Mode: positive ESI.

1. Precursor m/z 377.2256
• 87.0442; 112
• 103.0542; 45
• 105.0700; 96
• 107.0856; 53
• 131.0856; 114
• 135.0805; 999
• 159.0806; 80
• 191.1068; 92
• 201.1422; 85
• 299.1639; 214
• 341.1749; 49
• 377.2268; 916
Low-mass fragments fit 135.0805 C9H11O+, 131.0856 C10H11+, 107.0856 C8H11+, 105.0700 C8H9+, 87.0442 C4H7O2+. tR 8.2 min.

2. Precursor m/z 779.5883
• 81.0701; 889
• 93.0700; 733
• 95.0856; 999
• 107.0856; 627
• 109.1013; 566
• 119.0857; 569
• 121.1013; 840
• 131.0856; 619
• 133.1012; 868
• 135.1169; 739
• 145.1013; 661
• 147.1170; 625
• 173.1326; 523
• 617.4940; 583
Low-mass fragments fit 173.1326 C13H17+, 147.1170 C11H15+, 145.1013 C11H13+, 135.1169 C10H15+, 133.1012 C10H13+, 131.0856 C10H11+, 121.1013 C9H13+, 119.0857 C9H11+, 109.1013 C8H13+, 107.0856 C8H11+, 95.0856 C7H11+, 93.0700 C7H9+, 81.0701 C6H9+. tR 7.8 min.

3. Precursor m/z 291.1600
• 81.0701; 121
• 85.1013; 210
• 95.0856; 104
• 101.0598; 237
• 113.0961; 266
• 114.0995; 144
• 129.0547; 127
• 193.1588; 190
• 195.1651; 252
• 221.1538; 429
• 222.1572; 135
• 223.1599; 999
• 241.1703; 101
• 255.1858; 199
Best ion formula, uncertain: C17H23O4+. A better scan would help confirm this. Some main peaks are unassigned, so the spectrum may be mixed. tR 8.0 min.

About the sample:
Source given for the study: environmental samples
Acquired on: Q Exactive
Preparation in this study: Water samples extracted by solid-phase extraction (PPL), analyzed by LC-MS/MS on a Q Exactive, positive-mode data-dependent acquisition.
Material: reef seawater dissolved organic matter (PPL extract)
Setting: coral reef, Moorea
Extract: solid-phase extraction (PPL)
Data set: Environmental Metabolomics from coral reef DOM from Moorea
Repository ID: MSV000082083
